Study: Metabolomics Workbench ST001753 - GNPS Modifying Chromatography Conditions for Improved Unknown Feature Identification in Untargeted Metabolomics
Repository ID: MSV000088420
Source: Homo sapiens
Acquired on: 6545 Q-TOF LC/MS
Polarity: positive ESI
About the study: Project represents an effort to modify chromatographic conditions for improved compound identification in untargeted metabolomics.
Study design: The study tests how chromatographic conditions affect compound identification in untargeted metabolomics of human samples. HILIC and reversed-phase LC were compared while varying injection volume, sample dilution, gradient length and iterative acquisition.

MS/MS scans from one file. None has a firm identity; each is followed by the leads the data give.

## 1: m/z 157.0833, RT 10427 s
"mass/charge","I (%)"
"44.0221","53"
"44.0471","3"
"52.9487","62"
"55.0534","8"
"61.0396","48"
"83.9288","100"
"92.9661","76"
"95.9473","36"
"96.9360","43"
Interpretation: Likely inorganic or metal-containing ion. (p = 0.80)

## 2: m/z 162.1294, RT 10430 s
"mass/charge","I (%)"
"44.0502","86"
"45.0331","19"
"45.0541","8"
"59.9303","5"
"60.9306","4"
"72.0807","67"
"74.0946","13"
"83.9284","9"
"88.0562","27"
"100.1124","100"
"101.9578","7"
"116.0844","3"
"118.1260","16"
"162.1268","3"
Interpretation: Small ions: 72.0807 C4H10N+, 44.0502 C2H6N+.

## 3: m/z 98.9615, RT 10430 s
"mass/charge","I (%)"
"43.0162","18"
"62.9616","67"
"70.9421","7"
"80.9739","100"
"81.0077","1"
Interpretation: Likely inorganic or metal-containing ion. (p = 0.80)

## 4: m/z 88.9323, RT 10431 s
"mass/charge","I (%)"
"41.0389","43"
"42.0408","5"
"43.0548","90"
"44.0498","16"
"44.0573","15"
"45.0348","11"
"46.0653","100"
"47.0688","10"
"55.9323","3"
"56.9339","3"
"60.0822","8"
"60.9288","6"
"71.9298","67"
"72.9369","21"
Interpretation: Likely iron adduct ion: FeHO2+. (p = 0.97)

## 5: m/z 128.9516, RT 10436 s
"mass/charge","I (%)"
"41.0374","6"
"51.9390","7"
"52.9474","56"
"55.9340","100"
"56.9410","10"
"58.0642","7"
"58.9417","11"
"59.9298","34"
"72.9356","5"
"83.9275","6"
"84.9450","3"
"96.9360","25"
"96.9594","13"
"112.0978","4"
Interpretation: Likely inorganic or metal-containing ion. (p = 0.80)

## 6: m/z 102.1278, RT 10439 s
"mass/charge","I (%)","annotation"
"41.0385","7","C3H5+ loss of C3H11N"
"43.0544","4","C3H7+ loss of C3H9N"
"44.0504","19",""
"46.0655","43","C2H8N+ loss of C4H8"
"55.9340","2",""
"57.0698","4",""
"57.9336","1",""
"58.0654","100","C3H8N+ loss of C3H8"
"60.0820","2",""
"72.0816","32",""
"72.9365","2",""
"73.9376","3",""
"74.0967","36","C4H12N+ loss of C2H4"
"102.1281","54","C6H16N+ (precursor)"
Interpretation: Likely Triethylamine, CCN(CC)CC (C6H15N, [M+H]+). (p = 0.80).
Structure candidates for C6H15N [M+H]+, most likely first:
- Triethylamine, CCN(CC)CC (0.80)
- something else (0.20)

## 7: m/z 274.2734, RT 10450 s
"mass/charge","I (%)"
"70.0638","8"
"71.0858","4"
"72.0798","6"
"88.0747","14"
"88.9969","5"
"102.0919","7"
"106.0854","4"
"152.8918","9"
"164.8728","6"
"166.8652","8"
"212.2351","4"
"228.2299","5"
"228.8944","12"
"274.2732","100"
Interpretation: Ion C16H36NO2+, likely [M+H]+ of C16H35NO2; structure open.

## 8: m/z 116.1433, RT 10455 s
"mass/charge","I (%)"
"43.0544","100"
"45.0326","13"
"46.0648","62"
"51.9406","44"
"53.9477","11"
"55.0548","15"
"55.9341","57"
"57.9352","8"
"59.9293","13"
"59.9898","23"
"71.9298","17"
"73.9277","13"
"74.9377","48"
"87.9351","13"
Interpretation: Ion C7H18N+, likely [M+H]+ of C7H17N; structure open. Some main peaks are unassigned, so the spectrum may be mixed.

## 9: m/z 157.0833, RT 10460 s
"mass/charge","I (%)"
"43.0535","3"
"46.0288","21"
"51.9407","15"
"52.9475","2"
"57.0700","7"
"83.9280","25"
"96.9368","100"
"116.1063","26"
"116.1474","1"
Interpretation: Likely inorganic or metal-containing ion. (p = 0.80)

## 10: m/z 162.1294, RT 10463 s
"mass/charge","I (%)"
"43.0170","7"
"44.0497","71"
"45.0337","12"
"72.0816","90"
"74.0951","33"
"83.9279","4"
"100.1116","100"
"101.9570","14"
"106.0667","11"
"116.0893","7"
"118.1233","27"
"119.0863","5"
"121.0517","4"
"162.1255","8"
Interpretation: Neutral losses: C4H8 to 106.0667. Small ions: 100.1116 C6H14N+, 44.0497 C2H6N+.

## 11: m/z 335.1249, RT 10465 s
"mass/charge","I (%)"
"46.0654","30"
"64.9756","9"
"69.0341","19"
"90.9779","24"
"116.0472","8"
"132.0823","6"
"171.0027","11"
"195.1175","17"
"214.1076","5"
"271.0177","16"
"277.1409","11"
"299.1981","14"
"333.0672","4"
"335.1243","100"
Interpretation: Small ions: 69.0341 C4H5O+, 46.0654 C2H8N+.

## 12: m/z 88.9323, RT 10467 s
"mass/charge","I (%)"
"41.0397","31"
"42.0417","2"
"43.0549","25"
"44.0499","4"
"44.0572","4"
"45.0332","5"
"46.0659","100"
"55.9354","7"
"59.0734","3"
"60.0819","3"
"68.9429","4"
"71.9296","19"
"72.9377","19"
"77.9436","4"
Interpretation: Likely iron adduct ion: FeHO2+. (p = 0.97)

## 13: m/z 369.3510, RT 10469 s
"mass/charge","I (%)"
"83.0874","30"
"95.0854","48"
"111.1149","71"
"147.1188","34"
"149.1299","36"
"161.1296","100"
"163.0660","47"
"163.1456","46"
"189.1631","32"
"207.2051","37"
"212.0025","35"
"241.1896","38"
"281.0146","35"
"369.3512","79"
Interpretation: Best ion formula, uncertain: C27H45+. Some main peaks are unassigned, so the spectrum may be mixed.

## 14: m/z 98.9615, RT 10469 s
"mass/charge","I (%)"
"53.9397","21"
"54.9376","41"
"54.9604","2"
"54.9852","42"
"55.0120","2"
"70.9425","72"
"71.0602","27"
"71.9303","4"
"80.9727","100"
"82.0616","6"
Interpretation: Likely inorganic or metal-containing ion. (p = 0.80)

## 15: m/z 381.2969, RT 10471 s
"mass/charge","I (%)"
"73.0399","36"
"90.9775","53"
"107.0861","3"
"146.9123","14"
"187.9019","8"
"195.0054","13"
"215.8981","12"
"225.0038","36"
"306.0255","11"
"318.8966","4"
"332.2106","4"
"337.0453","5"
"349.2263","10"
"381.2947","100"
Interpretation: Small ions: 107.0861 C8H11+, 73.0399 C2H5N2O+.

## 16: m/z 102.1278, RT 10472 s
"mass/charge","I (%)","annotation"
"41.0402","9",""
"43.0554","2",""
"44.0493","6","C2H6N+ loss of C4H10"
"46.0290","2",""
"46.0658","25","C2H8N+ loss of C4H8"
"57.0703","1",""
"57.9337","1",""
"58.0656","100","C3H8N+ loss of C3H8"
"72.0814","13","C4H10N+ loss of C2H6"
"74.0966","46","C4H12N+ loss of C2H4"
"83.9273","1",""
"87.0695","2",""
"102.1274","43","C6H16N+ (precursor)"
Interpretation: Likely Triethylamine, CCN(CC)CC (C6H15N, [M+H]+). (p = 0.80).
Structure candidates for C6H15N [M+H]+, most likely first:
- Triethylamine, CCN(CC)CC (0.80)
- something else (0.20)

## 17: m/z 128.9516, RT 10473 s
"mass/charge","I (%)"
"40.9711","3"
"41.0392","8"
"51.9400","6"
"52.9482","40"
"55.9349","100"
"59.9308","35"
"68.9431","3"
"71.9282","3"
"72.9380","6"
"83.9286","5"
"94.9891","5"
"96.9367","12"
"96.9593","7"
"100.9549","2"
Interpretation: Likely inorganic or metal-containing ion. (p = 0.80)

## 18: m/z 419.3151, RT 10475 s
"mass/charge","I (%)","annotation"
"43.0544","31","C3H7+"
"57.0716","22",""
"64.9770","14",""
"71.0858","100","C5H11+"
"81.0110","11",""
"85.1015","40","C6H13+"
"86.1037","14",""
"90.9767","10",""
"115.0570","14",""
"149.0237","98","C8H5O3+"
"167.0288","5",""
"237.0714","3",""
"368.7946","10",""
"387.2049","3",""
Interpretation: Tentatively Diisononyl phthalate, CC(C)CCCCCCOC(=O)c1ccccc1C(=O)OCCCCCCC(C)C or a related isomer (C26H42O4, [M+H]+). A better scan would help confirm this. (p = 0.54).
Structure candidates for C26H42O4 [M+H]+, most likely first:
- Diisononyl phthalate, CC(C)CCCCCCOC(=O)c1ccccc1C(=O)OCCCCCCC(C)C (0.54)
- Bis(3,5,5-trimethylhexyl) phthalate, CC(CCOC(=O)c1ccccc1C(=O)OCCC(C)CC(C)(C)C)CC(C)(C)C (0.05)
- bis(2,4-dimethylheptyl) benzene-1,2-dicarboxylate, CCCC(C)CC(C)COC(=O)c1ccccc1C(=O)OCC(C)CC(C)CCC (0.03)
- something else (0.38)

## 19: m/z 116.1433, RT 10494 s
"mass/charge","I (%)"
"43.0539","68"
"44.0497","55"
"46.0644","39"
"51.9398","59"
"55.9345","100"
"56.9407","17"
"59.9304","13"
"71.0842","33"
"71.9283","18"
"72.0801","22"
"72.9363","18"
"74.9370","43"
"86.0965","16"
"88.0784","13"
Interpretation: Ion C7H18N+, likely [M+H]+ of C7H17N; structure open. Some main peaks are unassigned, so the spectrum may be mixed.

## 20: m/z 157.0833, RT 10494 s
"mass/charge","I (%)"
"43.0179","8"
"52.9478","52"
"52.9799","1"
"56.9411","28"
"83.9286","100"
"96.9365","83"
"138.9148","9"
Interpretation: Likely inorganic or metal-containing ion. (p = 0.80)

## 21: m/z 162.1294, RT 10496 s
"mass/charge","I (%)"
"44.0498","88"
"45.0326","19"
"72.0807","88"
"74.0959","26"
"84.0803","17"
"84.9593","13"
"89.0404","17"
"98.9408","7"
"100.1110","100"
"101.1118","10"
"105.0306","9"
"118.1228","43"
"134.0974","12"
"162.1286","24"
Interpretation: Neutral losses: C2H4 to 134.0974. Small ions: 100.1110 C6H14N+, 74.0959 C4H12N+, 72.0807 C4H10N+, 44.0498 C2H6N+.

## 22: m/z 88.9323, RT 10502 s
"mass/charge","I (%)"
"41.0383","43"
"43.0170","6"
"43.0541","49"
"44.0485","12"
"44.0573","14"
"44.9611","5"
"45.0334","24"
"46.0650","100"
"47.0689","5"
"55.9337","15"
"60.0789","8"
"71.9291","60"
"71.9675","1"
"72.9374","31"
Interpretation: Likely iron adduct ion: FeHO2+. (p = 0.97)

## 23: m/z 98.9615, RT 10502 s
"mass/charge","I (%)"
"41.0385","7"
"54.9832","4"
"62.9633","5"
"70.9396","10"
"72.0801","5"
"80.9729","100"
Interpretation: Likely inorganic or metal-containing ion. (p = 0.80)

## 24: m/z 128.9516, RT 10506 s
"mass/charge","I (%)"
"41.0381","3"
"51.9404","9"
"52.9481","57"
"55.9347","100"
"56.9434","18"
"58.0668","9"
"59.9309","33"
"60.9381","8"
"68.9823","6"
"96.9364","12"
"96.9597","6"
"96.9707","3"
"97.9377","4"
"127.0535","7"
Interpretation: Likely inorganic or metal-containing ion. (p = 0.80)

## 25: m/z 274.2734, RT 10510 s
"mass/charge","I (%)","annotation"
"57.0692","8","C4H9+"
"62.9807","8",""
"70.0651","8","C4H8N+"
"81.9505","5",""
"88.0721","7",""
"106.0860","39","C4H12NO2+"
"106.1182","2",""
"109.0383","5",""
"197.8662","13",""
"197.9181","1",""
"230.2349","4",""
"256.2554","16",""
"274.2732","100","C16H36NO2+ (precursor)"
Interpretation: Composition C16H36NO2+; not identified further. (p = 0.96).
Structure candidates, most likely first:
- Palmitic acid, CCCCCCCCCCCCCCCC(=O)O as [M+NH4]+ (0.30)
- Lauryldiethanolamine, CCCCCCCCCCCCN(CCO)CCO as [M+H]+ (0.09)
- Methyl pentadecanoate, CCCCCCCCCCCCCCC(=O)OC as [M+NH4]+ (0.07)
- something else (0.54)

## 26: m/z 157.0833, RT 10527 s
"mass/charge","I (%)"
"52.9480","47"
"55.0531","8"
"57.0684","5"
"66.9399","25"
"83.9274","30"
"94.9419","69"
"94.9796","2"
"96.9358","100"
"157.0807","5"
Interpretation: Likely inorganic or metal-containing ion. (p = 0.80)

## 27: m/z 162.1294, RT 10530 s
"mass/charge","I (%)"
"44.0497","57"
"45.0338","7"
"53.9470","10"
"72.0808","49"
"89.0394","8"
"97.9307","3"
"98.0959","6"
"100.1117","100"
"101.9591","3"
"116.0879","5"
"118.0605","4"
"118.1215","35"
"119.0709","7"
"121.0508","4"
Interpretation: Small ions: 100.1117 C6H14N+, 72.0808 C4H10N+, 44.0497 C2H6N+.

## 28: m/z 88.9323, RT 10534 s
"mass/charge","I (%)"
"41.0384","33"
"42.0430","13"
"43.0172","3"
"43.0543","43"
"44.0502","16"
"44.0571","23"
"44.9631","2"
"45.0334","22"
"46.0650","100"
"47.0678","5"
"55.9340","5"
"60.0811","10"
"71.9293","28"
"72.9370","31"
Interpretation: Likely iron adduct ion: FeHO2+. (p = 0.97)

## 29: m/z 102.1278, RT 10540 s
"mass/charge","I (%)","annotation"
"41.0391","17","C3H5+ loss of C3H11N"
"43.0540","2",""
"44.0495","11","C2H6N+ loss of C4H10"
"46.0290","11",""
"46.0650","35","C2H8N+ loss of C4H8"
"55.9345","2",""
"57.0702","6","C4H9+ loss of C2H7N"
"58.0653","100","C3H8N+ loss of C3H8"
"72.0434","3",""
"72.0811","31","C4H10N+ loss of C2H6"
"74.0593","2",""
"74.0962","50","C4H12N+ loss of C2H4"
"84.0815","3",""
"102.1266","71","C6H16N+ (precursor)"
Interpretation: Likely Triethylamine, CCN(CC)CC (C6H15N, [M+H]+). (p = 0.80).
Structure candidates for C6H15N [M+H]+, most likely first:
- Triethylamine, CCN(CC)CC (0.80)
- something else (0.20)
